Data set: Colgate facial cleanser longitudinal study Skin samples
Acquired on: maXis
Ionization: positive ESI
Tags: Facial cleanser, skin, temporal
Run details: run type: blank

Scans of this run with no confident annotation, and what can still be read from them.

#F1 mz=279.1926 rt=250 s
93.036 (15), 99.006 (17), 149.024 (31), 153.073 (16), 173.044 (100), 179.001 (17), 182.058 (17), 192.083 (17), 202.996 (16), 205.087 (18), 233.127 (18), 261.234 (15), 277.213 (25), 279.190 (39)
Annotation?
Tentative composition C20H24N+. The selected precursor is its M+1 isotope peak.

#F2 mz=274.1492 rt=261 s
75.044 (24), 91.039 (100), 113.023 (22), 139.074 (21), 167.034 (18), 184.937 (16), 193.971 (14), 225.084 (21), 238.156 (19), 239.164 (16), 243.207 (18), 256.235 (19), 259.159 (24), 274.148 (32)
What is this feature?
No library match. No formula scored well. Small ions: 113.023 C5H5O3+, 75.044 C3H7O2+.

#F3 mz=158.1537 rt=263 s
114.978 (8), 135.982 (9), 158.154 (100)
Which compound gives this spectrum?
The ion is C9H20NO+. This scan alone may not settle the call.

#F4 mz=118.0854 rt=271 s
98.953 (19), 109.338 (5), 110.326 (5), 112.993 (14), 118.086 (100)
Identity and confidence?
Tentative composition C5H12NO2+. This scan alone may not settle the call.

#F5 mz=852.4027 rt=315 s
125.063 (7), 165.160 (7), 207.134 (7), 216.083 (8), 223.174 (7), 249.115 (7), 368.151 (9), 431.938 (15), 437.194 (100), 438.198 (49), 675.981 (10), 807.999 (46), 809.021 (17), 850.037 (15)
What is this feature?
Tentative composition C48H60NaO12+. The selected precursor is its M+1 isotope peak.

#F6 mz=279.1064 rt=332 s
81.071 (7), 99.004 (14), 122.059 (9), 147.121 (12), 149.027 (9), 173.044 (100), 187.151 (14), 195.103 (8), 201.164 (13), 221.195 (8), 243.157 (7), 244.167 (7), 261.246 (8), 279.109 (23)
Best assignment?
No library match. No formula scored well. Small ions: 81.071 C6H9+.

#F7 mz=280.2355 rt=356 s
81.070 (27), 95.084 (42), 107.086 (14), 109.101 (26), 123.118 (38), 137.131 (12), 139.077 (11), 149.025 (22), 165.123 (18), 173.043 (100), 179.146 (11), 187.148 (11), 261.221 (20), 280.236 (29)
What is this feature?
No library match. No formula scored well.

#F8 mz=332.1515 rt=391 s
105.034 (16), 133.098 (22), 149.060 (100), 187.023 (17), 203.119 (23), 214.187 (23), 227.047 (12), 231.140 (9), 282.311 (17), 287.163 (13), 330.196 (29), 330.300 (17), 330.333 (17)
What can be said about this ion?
Tentative composition C18H22NO5+. This scan alone may not settle the call. Much of the strong signal is not assigned to this ion.

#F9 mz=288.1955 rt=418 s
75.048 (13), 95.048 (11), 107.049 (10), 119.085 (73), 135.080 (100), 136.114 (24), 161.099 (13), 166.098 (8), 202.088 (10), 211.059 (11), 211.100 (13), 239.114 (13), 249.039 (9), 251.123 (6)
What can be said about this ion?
Tentative composition C18H26NO2+.
Candidates for C18H22O2 [M+NH4]+, with the chance of each: 1-[4-(2-phenylpropan-2-yl)phenoxy]propan-2-ol, CC(O)COc1ccc(C(C)(C)c2ccccc2)cc1, p=17% | something else, p=83%

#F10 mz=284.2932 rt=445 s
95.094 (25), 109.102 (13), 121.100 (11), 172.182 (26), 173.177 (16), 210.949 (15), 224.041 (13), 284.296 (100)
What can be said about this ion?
Tentative composition C18H38NO+.

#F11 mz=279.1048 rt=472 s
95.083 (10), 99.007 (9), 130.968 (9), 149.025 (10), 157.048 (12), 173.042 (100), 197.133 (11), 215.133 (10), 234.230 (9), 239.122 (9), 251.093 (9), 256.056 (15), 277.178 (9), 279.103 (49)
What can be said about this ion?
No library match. Ranked ion formulas (unconfirmed): C15H19O3S+ 0.24.

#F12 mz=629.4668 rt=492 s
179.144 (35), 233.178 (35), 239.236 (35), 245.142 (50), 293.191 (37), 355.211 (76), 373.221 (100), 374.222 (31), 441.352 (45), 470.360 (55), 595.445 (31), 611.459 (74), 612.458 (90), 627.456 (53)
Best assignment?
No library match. No formula scored well. Mass differences fit H2O to 611.459.

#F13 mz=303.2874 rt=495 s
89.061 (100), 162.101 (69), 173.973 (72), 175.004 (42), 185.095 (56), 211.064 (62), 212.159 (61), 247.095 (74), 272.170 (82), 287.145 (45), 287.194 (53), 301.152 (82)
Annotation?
Tentative composition C18H39O3+. Another ion of the same compound would help confirm this. Much of the strong signal is not assigned to this ion.

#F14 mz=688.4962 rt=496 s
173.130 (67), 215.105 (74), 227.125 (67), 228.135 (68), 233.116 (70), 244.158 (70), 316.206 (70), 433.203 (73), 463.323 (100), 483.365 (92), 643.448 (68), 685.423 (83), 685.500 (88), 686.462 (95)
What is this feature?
The ion is C37H70NO10+. This scan alone may not settle the call.

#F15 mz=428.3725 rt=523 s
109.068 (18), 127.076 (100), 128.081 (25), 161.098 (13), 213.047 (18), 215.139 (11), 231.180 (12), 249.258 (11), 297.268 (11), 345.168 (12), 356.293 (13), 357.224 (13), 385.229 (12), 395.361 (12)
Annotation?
The ion is C25H50NO4+.

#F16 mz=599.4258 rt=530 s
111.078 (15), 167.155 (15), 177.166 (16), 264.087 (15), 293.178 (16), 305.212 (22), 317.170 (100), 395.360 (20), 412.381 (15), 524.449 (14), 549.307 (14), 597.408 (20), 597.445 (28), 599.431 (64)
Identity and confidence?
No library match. Ranked ion formulas (unconfirmed): C32H59N2O8+ 0.11. Small ions: 167.155 C10H19N2+.

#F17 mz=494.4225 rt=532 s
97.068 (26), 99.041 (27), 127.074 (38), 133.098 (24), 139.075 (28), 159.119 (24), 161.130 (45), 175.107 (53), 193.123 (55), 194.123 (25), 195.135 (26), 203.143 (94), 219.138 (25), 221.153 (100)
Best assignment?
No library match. No formula scored well.

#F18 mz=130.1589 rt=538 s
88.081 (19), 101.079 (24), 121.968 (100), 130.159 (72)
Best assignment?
Tentative composition C8H20N+. Much of the strong signal is not assigned to this ion.

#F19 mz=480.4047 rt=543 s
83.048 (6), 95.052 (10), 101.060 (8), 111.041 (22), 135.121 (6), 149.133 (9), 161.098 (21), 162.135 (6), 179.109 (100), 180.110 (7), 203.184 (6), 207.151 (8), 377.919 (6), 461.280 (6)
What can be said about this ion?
Tentative composition C29H54NO4+. Much of the strong signal is not assigned to this ion.

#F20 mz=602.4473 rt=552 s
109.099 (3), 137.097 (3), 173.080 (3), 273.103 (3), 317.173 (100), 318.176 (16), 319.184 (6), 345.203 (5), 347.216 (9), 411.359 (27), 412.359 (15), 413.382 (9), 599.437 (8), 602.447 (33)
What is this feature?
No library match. No formula scored well.

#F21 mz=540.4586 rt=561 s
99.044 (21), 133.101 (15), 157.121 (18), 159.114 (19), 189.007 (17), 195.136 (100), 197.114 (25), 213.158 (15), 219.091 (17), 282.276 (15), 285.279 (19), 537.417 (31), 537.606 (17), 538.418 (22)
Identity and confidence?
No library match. No formula scored well. Small ions: 133.101 C10H13+.

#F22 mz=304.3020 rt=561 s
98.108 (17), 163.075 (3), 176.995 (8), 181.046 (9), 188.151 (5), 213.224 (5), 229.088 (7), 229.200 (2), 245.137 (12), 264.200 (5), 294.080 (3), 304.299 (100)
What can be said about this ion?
Tentative composition C21H38N+. This scan alone may not settle the call.

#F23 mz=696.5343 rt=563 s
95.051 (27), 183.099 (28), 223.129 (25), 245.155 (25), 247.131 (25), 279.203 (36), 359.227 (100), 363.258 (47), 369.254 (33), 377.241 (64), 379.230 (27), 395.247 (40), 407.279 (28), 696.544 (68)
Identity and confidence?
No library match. No formula scored well.

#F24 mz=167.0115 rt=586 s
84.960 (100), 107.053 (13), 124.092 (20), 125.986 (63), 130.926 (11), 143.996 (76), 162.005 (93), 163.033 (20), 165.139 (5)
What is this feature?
Probably not a sample metabolite as such: calcium adduct ion, CaC5H7N2O2+. This scan alone may not settle the call.
